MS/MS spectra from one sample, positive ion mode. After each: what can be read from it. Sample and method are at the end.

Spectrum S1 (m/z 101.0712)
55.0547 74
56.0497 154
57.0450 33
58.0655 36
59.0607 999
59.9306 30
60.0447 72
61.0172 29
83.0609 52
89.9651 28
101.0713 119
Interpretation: Likely formula C4H8N2O ([M+H]+, ion C4H9N2O+). Likely class: Carboxylic acids and derivatives. Confidence 0.80. RT = 18.0 min.
Fragment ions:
  56.0497 C3H6N+ loss of CH3NO
  59.0607 C2H7N2+ loss of C2H2O
  60.0447 C2H6NO+ loss of C2H3N
  83.0609 C4H7N2+ loss of H2O
  101.0713 precursor
Possible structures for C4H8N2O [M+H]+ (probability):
  N-(1-aminoethylidene)acetamide, CC(=O)N=C(C)N 20%
  N-(methyliminomethyl)acetamide, CN=CNC(C)=O 5%
  not listed 75%

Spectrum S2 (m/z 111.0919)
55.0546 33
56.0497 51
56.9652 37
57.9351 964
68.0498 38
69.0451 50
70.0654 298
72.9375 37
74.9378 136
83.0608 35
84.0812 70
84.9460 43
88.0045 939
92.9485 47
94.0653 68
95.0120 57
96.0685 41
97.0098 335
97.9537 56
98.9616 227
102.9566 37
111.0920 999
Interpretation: Tentative composition C6H11N2+. This scan alone may not settle the call. Much of the strong signal is not assigned to this ion. RT = 18.0 min

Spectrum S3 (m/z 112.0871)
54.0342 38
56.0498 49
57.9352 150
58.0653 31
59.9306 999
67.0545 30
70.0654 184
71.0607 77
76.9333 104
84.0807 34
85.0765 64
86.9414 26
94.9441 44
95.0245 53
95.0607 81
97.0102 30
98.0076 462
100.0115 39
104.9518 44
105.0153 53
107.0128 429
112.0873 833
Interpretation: Likely formula C5H9N3 ([M+H]+, ion C5H10N3+). Much of the strong signal is not assigned to this ion. RT = 18.0 min

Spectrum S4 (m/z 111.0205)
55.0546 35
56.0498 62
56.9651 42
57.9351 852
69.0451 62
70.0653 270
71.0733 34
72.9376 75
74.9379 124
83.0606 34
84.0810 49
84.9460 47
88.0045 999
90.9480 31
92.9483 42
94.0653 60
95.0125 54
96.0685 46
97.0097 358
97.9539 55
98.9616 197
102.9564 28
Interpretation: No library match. No formula scored well. RT = 18.0 min

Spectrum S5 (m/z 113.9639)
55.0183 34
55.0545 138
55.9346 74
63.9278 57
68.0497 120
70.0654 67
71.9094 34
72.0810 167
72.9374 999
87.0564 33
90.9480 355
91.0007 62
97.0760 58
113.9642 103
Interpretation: Reads as iron adduct ion (FeC2H4NO+). Confidence 0.97. RT = 18.0 min

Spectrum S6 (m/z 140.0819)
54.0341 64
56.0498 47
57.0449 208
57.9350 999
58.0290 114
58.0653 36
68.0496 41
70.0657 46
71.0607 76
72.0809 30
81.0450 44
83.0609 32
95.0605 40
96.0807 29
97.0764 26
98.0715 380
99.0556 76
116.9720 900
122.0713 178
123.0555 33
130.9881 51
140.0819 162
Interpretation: Likely formula C6H9N3O ([M+H]+, ion C6H10N3O+). Much of the strong signal is not assigned to this ion. RT = 18.0 min

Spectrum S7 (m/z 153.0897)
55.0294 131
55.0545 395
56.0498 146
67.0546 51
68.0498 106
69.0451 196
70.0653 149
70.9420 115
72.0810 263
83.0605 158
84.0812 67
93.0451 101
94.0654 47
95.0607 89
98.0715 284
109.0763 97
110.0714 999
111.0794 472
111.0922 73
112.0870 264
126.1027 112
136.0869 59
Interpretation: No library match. No formula scored well. Precursor loses C2H2O to 111.0794. By mass alone: 136.0869 C7H10N3+, 112.0870 C5H10N3+, 111.0922 C6H11N2+, 110.0714 C5H8N3+, 109.0763 C6H9N2+, 98.0715 C4H8N3+, 95.0607 C5H7N2+, 93.0451 C5H5N2+, 84.0812 C5H10N+, 83.0605 C4H7N2+, 72.0810 C4H10N+, 67.0546 C5H7+, 55.0545 C4H7+. Commonly read as 110.0714 (histidine immonium), though other structures fit. RT = 18.0 min

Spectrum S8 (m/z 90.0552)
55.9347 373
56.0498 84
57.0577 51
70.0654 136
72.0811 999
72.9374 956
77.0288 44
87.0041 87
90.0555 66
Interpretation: Tentative composition C3H8NO2+. Much of the strong signal is not assigned to this ion. RT = 18.0 min

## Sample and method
MS platform: Orbitrap Fusion Lumos
Study design: Aryl hydrocarbon receptor modulators were sought in white button mushrooms.
Preparation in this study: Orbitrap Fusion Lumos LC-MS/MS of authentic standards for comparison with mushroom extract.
This injection: material: 2-aminobenzothiazole; run type: standard
Title: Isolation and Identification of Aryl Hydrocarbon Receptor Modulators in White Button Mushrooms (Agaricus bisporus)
